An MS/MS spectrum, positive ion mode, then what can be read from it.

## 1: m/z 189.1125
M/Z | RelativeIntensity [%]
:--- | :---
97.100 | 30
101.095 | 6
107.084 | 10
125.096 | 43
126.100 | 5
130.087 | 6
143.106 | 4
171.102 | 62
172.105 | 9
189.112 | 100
Ion formula C9H17O4+; adduct and structure open. A better scan would help confirm this. (p = 0.98). It comes off at 212 s.
Peaks: m/z 189.112 precursor; m/z 171.102 C9H15O3+ (H2O lost); m/z 143.106 C8H15O2+ (CH2O2 lost); m/z 125.096 C8H13O+ (CH2O2 + H2O lost); m/z 101.095 C6H13O+ (C3H4O3 lost); m/z 97.100 C7H13+ (C2H4O4 lost)
Candidates for C9H16O4 [M+H]+, with the chance of each: Azelaic acid, O=C(O)CCCCCCCC(=O)O (0.29); 3-ethyl-4-hydroxy-6-(hydroxymethyl)-3-methyloxan-2-one, CCC1(C)C(=O)OC(CO)CC1O (0.03); other (0.68)

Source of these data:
Listed for the study as a whole: Homo sapiens, environmental samples
Mass spectrometer: maXis
Preparation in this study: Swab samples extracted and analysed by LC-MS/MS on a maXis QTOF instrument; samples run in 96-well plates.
Run details: material: house floor surface
Title: Amazon skin and environmental samples
